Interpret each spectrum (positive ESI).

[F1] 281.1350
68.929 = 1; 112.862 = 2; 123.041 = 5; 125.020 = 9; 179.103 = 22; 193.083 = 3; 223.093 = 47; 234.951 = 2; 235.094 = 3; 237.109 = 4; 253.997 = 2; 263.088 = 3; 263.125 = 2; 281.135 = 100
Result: C13H22NaO5+; most likely C13H22O5 as [M+Na]+. No structure assigned. Confidence 0.85. RT 2.8 min.
Assigned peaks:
- 123.041: C5H8NaO2+
- 125.020: C4H6NaO3+
- 179.103: C9H16NaO2+
- 193.083: C9H14NaO3+ (C4H8O2 lost)
- 223.093: C10H16NaO4+ (C3H6O lost)
- 237.109: C11H18NaO4+ (C2H4O lost)
- 263.125: C13H20NaO4+ (H2O lost)
- 281.135: C13H22NaO5+ (precursor)

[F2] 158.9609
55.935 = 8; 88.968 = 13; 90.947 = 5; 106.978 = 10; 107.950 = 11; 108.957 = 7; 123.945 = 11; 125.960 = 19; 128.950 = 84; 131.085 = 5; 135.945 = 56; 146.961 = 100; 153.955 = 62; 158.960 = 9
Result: Reads as inorganic or metal-containing ion. Confidence 0.80. RT 1.3 min.

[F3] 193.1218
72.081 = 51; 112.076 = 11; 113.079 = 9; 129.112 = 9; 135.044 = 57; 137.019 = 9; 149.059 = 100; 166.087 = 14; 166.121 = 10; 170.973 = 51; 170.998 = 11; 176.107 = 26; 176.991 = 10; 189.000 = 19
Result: Best ion formula, uncertain: C12H17O2+. Possibly formed in the source. Some main peaks are unassigned, so the spectrum may be mixed. RT 0.9 min.

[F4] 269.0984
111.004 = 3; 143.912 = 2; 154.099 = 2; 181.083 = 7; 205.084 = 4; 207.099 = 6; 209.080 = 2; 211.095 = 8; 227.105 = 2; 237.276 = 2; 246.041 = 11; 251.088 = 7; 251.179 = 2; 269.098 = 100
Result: Best ion formula, uncertain: C11H18NaO6+. Confidence 0.61. RT 2.6 min.
Assigned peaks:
- 111.004: C3H4NaO3+
- 181.083: C8H14NaO3+ (C3H4O3 lost)
- 207.099: C10H16NaO3+ (CH2O3 lost)
- 209.080: C11H13O4+ (H5NaO2 lost)
- 211.095: C11H15O4+ (H3NaO2 lost)
- 251.088: C11H16NaO5+ (H2O lost)
- 269.098: C11H18NaO6+ (precursor)

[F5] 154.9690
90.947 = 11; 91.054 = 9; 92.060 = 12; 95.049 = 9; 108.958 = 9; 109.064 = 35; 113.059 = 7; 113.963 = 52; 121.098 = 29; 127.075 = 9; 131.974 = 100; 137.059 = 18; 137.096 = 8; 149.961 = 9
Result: Reads as inorganic or metal-containing ion. Confidence 0.80. RT 1.5 min.

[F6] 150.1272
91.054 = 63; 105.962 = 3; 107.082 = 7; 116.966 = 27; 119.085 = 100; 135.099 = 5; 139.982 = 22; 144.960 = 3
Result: Neutral losses: CH5N to 119.085, C3H9N to 91.054. Ranked ion formulas (unconfirmed): C10H16N+ 0.88. Top candidate: [M+H]+ of C10H15N. Under C10H16N+: assigned ions: 119.085 C9H11+, 91.054 C7H7+. RT 3.0 min.

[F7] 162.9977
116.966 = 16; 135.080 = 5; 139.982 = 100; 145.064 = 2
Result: Reads as inorganic or metal-containing ion. Confidence 0.80. RT 2.7 min.

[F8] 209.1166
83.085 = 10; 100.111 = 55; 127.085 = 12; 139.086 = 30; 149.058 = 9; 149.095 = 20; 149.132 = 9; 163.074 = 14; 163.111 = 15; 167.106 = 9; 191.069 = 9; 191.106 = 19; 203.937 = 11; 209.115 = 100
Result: Best ion formula, uncertain: C12H17O3+. RT 1.3 min.

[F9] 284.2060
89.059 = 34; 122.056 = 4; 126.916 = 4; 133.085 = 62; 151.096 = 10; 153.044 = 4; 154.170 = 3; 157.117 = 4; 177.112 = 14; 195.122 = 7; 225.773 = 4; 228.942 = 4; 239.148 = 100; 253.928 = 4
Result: C12H30NO6+; most likely C12H26O6 as [M+NH4]+. No structure assigned. Class: Organooxygen compounds. Confidence 0.90. RT 2.1 min.
Candidates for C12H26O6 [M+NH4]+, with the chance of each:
- 3,6,9,12,15-Pentaoxaheptadecan-1-ol, CCOCCOCCOCCOCCOCCO: 51%
- something else: 49%
Assigned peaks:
- 89.059: C4H9O2+
- 133.085: C6H13O3+
- 151.096: C6H15O4+
- 195.122: C8H19O5+ (C4H11NO lost)
- 239.148: C10H23O6+ (C2H7N lost)

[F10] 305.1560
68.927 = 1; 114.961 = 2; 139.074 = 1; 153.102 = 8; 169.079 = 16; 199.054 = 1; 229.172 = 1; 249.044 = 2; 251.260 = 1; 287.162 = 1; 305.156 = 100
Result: Best ion formula, uncertain: C12H26NaO7+. This ion alone may not settle the call. RT 2.7 min.

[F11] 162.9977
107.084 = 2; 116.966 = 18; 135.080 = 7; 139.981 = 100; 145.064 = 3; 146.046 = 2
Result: Reads as inorganic or metal-containing ion. Confidence 0.80. RT 2.1 min.

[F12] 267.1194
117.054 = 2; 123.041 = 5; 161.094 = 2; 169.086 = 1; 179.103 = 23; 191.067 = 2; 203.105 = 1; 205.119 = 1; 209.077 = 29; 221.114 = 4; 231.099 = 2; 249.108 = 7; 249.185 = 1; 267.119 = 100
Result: C12H20NaO5+; most likely C12H20O5 as [M+Na]+. No structure assigned. Confidence 0.89. RT 2.9 min.
Assigned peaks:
- 117.054: C5H9O3+
- 123.041: C5H8NaO2+
- 161.094: C9H14NaO+
- 179.103: C9H16NaO2+ (C3H4O3 lost)
- 191.067: C9H12NaO3+ (C3H8O2 lost)
- 209.077: C9H14NaO4+ (C3H6O lost)
- 221.114: C11H18NaO3+ (CH2O2 lost)
- 249.108: C12H18NaO4+ (H2O lost)
- 267.119: C12H20NaO5+ (precursor)

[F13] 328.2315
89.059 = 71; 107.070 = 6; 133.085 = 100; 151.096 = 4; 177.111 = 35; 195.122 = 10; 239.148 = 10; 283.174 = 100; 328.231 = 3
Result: Tentatively CCOCCOCCOCCOCCOCCOCCO (C14H30O7, [M+NH4]+). Class: Organooxygen compounds. Confidence 0.63. RT 2.6 min.
Candidates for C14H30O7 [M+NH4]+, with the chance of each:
- CCOCCOCCOCCOCCOCCOCCO: 63%
- something else: 37%
Assigned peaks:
- 89.059: C4H9O2+
- 107.070: C4H11O3+
- 133.085: C6H13O3+
- 151.096: C6H15O4+
- 177.111: C8H17O4+
- 195.122: C8H19O5+
- 239.148: C10H23O6+ (C4H11NO lost)
- 283.174: C12H27O7+ (C2H7N lost)
- 328.231: C14H34NO7+ (precursor)

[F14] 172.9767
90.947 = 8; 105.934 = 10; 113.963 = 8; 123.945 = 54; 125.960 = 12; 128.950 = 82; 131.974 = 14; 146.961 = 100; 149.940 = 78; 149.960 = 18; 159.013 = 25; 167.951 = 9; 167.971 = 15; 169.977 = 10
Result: Reads as inorganic or metal-containing ion. Confidence 0.80. RT 0.7 min.

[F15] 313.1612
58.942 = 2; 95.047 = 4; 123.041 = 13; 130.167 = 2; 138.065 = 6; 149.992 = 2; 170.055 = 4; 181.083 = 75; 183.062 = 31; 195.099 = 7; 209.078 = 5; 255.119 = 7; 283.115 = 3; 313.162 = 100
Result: C14H26NaO6+; most likely C14H26O6 as [M+Na]+. No structure assigned. Confidence 0.88. RT 2.9 min.
Assigned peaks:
- 95.047: C4H8NaO+
- 123.041: C5H8NaO2+
- 181.083: C8H14NaO3+
- 183.062: C7H12NaO4+
- 195.099: C9H16NaO3+
- 209.078: C9H14NaO4+
- 255.119: C11H20NaO5+ (C3H6O lost)
- 313.162: C14H26NaO6+ (precursor)

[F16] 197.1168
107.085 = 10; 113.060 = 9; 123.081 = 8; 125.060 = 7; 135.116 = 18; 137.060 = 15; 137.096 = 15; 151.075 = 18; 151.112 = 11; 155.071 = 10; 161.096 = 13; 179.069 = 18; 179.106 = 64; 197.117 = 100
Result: Likely Loliolide, CC1(C)CC(O)CC2(C)OC(=O)C=C12 or a close isomer (C11H16O3, [M+H]+). Confidence 0.79. RT 1.7 min.
Candidates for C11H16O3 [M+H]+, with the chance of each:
- Loliolide, CC1(C)CC(O)CC2(C)OC(=O)C=C12: 42%
- something else: 58%
Assigned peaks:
- 107.085: C8H11+ (C3H6O3 lost)
- 113.060: C6H9O2+ (C5H8O lost)
- 123.081: C8H11O+ (C3H6O2 lost)
- 125.060: C7H9O2+ (C4H8O lost)
- 135.116: C10H15+ (CH2O3 lost)
- 137.060: C8H9O2+ (C3H8O lost)
- 137.096: C9H13O+ (C2H4O2 lost)
- 151.075: C9H11O2+ (C2H6O lost)
- 151.112: C10H15O+ (CH2O2 lost)
- 161.096: C11H13O+ (2 H2O lost)
- 179.106: C11H15O2+ (H2O lost)
- 197.117: C11H17O3+ (precursor)

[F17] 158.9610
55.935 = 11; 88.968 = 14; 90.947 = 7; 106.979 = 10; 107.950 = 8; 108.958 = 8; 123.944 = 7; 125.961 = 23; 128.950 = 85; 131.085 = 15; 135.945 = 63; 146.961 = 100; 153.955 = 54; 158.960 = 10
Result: Reads as inorganic or metal-containing ion. Confidence 0.80. RT 0.8 min.

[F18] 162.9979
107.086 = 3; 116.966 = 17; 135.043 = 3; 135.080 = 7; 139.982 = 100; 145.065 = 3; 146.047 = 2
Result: Reads as inorganic or metal-containing ion. Confidence 0.80. RT 1.7 min.

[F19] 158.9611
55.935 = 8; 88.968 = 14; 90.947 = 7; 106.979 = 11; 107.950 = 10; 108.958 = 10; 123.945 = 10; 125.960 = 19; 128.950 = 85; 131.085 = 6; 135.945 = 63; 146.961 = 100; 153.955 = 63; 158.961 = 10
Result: Reads as inorganic or metal-containing ion. Confidence 0.80. RT 1.8 min.

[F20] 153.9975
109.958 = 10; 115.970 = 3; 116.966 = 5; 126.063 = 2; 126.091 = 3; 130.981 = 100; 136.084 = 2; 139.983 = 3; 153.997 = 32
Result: Reads as inorganic or metal-containing ion. Confidence 0.80. RT 0.7 min.

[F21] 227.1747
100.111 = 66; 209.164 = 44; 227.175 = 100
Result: Tentatively 1,8-diazacyclotetradecane-2,7-dione, O=C1CCCCC(=O)NCCCCCCN1 (C12H22N2O2, [M+H]+). Confidence 0.65. RT 0.9 min.
Candidates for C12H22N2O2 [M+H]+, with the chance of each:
- 1,8-diazacyclotetradecane-2,7-dione, O=C1CCCCC(=O)NCCCCCCN1: 65%
- something else: 35%
Assigned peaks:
- 100.111: C6H14N+
- 209.164: C12H21N2O+ (H2O lost)
- 227.175: C12H23N2O2+ (precursor)

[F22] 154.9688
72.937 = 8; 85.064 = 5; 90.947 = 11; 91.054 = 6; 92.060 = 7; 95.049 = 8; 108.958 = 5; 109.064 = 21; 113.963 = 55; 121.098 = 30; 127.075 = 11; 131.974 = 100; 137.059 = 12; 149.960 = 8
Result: Reads as inorganic or metal-containing ion. Confidence 0.80. RT 2.1 min.

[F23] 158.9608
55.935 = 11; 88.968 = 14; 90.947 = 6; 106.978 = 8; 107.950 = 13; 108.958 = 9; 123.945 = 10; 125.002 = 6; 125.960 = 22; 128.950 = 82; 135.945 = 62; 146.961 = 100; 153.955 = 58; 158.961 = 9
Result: Reads as inorganic or metal-containing ion. Confidence 0.80. RT 2.7 min.

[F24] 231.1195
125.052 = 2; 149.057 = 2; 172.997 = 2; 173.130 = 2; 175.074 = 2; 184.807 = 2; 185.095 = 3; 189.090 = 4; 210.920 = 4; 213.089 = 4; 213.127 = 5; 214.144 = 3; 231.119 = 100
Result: Composition C9H20NaO5+; not identified further. This ion alone may not settle the call. RT 2.6 min.

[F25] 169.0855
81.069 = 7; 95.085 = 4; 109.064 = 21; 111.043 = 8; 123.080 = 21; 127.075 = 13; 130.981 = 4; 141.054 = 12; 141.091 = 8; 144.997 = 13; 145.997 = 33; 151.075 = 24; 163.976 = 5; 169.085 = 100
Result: C9H13O3+; most likely C9H12O3 as [M+H]+. No structure assigned. Confidence 0.78. RT 0.7 min.
Assigned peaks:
- 81.069: C6H9+ (C3H4O3 lost)
- 95.085: C7H11+ (C2H2O3 lost)
- 109.064: C7H9O+ (C2H4O2 lost)
- 111.043: C6H7O2+ (C3H6O lost)
- 123.080: C8H11O+ (CH2O2 lost)
- 127.075: C7H11O2+ (C2H2O lost)
- 141.054: C7H9O3+ (C2H4 lost)
- 141.091: C8H13O2+ (CO lost)
- 151.075: C9H11O2+ (H2O lost)
- 169.085: C9H13O3+ (precursor)

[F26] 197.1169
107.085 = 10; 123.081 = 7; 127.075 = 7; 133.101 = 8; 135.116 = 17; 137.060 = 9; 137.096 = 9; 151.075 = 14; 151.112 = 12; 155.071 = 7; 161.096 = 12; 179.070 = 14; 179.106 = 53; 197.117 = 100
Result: [M+H]+ of C11H16O3; a weak lead is Loliolide, CC1(C)CC(O)CC2(C)OC(=O)C=C12 or something close to it. Confidence 0.53. RT 0.8 min.
Candidates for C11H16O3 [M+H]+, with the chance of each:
- Loliolide, CC1(C)CC(O)CC2(C)OC(=O)C=C12: 24%
- something else: 76%
Assigned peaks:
- 107.085: C8H11+ (C3H6O3 lost)
- 123.081: C8H11O+ (C3H6O2 lost)
- 127.075: C7H11O2+ (C4H6O lost)
- 133.101: C10H13+ (CH2O2 + H2O lost)
- 135.116: C10H15+ (CH2O3 lost)
- 137.096: C9H13O+ (C2H4O2 lost)
- 151.075: C9H11O2+ (C2H6O lost)
- 151.112: C10H15O+ (CH2O2 lost)
- 155.071: C8H11O3+ (C3H6 lost)
- 161.096: C11H13O+ (2 H2O lost)
- 179.106: C11H15O2+ (H2O lost)
- 197.117: C11H17O3+ (precursor)

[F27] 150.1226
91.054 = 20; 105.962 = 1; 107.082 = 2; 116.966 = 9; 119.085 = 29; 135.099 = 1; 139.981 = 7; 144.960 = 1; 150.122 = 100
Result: Reads as inorganic or metal-containing ion. A better scan would help confirm this. Confidence 0.76. RT 3.0 min.

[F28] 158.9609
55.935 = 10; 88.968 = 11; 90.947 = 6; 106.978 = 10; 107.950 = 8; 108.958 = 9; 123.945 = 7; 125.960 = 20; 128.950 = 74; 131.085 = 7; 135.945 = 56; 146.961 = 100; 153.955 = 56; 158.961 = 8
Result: Reads as inorganic or metal-containing ion. Confidence 0.80. RT 2.3 min.

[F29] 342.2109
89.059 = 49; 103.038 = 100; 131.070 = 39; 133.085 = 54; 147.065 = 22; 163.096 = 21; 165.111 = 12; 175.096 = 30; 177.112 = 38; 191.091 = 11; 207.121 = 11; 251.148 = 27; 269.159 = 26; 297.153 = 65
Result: [M+NH4]+ of C14H28O8; a weak lead is CCOC(=O)COCCOCCOCCOCCOCCO or something close to it. Confidence 0.51. RT 2.7 min.
Candidates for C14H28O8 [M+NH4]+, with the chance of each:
- CCOC(=O)COCCOCCOCCOCCOCCO: 42%
- something else: 58%
Assigned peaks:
- 89.059: C4H9O2+
- 103.038: C4H7O3+
- 131.070: C6H11O3+
- 133.085: C6H13O3+
- 147.065: C6H11O4+
- 163.096: C7H15O4+
- 165.111: C7H17O4+
- 175.096: C8H15O4+
- 177.112: C8H17O4+
- 207.121: C9H19O5+
- 251.148: C11H23O6+ (C3H9NO2 lost)
- 269.159: C11H25O7+ (C3H7NO lost)
- 297.153: C12H25O8+ (C2H7N lost)

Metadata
MS platform: LTQ Orbitrap Elite
Material: sea spray aerosol on filter
Run type: standard
Title: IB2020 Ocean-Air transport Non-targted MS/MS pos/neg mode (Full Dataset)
